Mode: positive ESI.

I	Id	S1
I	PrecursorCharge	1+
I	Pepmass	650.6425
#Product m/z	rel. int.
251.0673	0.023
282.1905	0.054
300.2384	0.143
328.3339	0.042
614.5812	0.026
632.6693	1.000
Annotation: Ion formula C42H84NO3+; adduct and structure open. This scan alone may not settle the call. Some main peaks are unassigned, so the spectrum may be mixed. Observed at 25.4 min.

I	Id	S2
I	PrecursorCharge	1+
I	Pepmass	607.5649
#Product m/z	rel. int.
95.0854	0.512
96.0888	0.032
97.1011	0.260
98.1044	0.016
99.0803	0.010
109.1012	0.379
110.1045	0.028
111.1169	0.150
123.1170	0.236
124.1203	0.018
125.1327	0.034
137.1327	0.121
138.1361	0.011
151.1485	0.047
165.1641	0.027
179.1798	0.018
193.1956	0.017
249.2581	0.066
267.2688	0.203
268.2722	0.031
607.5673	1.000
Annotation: Ion formula C39H75O4+; adduct and structure open. Class: Glycerolipids. Confidence 1.00. Observed at 25.0 min.
Peak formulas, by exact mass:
  607.5673 C39H75O4+ (precursor)
  267.2688 C18H35O+
  249.2581 C18H33+
  165.1641 C12H21+
  151.1485 C11H19+
  137.1327 C10H17+
  125.1327 C9H17+
  123.1170 C9H15+
  111.1169 C8H15+
  109.1012 C8H13+
  97.1011 C7H13+
  95.0854 C7H11+

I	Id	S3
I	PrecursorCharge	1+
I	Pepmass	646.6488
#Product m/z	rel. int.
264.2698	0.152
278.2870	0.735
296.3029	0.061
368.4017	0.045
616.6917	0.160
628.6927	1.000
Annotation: Ion formula probably C43H84NO2+. Some main peaks are unassigned, so the spectrum may be mixed. Observed at 25.5 min.

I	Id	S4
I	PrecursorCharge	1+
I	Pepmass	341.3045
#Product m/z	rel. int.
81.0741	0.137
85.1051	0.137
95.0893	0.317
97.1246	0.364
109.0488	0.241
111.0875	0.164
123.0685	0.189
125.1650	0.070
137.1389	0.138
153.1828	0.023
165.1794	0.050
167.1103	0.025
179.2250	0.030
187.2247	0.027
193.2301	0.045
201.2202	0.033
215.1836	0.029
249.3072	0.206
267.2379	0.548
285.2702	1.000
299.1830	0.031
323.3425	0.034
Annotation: Ion formula probably C21H41O3+. This scan alone may not settle the call. Some main peaks are unassigned, so the spectrum may be mixed. Observed at 25.1 min.

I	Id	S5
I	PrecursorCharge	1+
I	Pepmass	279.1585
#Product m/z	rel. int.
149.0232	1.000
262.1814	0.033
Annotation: Ion C16H23O4+, likely [M+H]+ of C16H22O4; structure open. Class: Benzene and substituted derivatives. Confidence 0.78. Observed at 25.6 min.
Ranked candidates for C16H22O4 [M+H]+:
  Dibutyl phthalate, CCCCOC(=O)c1ccccc1C(=O)OCCCC, p=29%
  Diisobutyl phthalate, CC(C)COC(=O)c1ccccc1C(=O)OCC(C)C, p=8%
  Octyl hydrogen phthalate, CCCCCCCCOC(=O)c1ccccc1C(=O)O, p=7%
  something else, p=56%
Peak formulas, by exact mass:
  149.0232 C8H5O3+

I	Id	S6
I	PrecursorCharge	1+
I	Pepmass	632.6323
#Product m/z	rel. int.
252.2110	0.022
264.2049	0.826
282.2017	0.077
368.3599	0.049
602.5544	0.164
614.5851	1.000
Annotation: Ion formula probably C42H82NO2+. This scan alone may not settle the call. Some main peaks are unassigned, so the spectrum may be mixed. Observed at 25.4 min.

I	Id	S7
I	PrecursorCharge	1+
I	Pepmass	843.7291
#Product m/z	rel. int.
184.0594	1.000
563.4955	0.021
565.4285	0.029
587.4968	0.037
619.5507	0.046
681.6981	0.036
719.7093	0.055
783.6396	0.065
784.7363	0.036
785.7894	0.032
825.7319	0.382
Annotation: Ion formula probably C49H100N2O6P+. Observed at 25.4 min.

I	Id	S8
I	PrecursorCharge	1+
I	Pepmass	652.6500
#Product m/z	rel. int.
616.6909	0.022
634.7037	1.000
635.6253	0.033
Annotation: Ion formula probably C42H84NO3+. What was isolated is the M+2 isotope of that ion. Observed at 25.4 min.

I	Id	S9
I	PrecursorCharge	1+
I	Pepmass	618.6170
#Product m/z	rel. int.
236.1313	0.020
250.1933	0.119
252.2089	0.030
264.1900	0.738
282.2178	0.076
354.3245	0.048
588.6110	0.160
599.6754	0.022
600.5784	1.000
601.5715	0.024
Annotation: Ion formula C41H80NO2+; adduct and structure open. This scan alone may not settle the call. Observed at 25.1 min.

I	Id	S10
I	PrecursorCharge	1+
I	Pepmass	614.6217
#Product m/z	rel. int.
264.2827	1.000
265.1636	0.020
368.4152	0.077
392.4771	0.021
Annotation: Ion formula probably C42H80NO+. This scan alone may not settle the call. Observed at 25.4 min.

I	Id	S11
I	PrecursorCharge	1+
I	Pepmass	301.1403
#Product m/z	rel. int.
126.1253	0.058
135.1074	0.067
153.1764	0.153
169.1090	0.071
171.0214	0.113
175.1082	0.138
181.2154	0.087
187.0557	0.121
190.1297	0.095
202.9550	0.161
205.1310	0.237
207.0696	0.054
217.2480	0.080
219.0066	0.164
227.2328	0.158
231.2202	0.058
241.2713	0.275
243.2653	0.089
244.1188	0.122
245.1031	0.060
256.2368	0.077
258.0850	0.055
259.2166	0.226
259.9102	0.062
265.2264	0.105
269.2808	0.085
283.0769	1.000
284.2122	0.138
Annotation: Ion formula probably C16H22NaO4+. This scan alone may not settle the call. Some main peaks are unassigned, so the spectrum may be mixed. Observed at 25.3 min.

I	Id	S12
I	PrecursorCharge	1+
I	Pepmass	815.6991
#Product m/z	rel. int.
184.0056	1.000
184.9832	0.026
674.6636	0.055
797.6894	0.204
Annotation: Ion formula probably C47H96N2O6P+. This scan alone may not settle the call. Observed at 25.0 min.

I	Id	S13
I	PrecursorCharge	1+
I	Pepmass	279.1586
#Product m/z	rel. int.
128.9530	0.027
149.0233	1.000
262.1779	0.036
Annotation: Ion C16H23O4+, likely [M+H]+ of C16H22O4; structure open. Confidence 0.98. Observed at 25.1 min.
Ranked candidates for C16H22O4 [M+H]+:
  Dibutyl phthalate, CCCCOC(=O)c1ccccc1C(=O)OCCCC, p=30%
  Diisobutyl phthalate, CC(C)COC(=O)c1ccccc1C(=O)OCC(C)C, p=11%
  MEHP, CCCCC(CC)COC(=O)c1ccccc1C(=O)O, p=7%
  Octyl hydrogen phthalate, CCCCCCCCOC(=O)c1ccccc1C(=O)O, p=5%
  something else, p=47%
Peak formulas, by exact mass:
  149.0233 C8H5O3+

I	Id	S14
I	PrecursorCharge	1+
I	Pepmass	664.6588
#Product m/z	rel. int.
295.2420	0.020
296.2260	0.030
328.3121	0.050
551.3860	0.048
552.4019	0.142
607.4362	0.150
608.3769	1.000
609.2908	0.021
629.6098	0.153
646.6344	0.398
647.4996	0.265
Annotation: Ion formula probably C43H86NO3+. This scan alone may not settle the call. Some main peaks are unassigned, so the spectrum may be mixed. Observed at 25.6 min.

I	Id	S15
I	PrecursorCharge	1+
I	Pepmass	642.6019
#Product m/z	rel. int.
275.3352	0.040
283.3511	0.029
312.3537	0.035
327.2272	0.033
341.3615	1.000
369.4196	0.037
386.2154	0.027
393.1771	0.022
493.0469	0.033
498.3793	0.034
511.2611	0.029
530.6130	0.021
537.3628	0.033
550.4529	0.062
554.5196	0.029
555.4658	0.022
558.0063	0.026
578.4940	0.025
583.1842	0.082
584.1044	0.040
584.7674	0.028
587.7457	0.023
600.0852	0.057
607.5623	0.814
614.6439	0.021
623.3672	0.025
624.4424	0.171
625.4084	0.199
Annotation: Ion formula probably C39H80NO5+. Observed at 25.0 min.

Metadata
Organism: Homo sapiens
Mass spectrometer: LTQ Velos ETD
Clinical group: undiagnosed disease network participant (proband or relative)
Material: blood plasma
Method: LC-MS/MS lipidomics positive mode
Data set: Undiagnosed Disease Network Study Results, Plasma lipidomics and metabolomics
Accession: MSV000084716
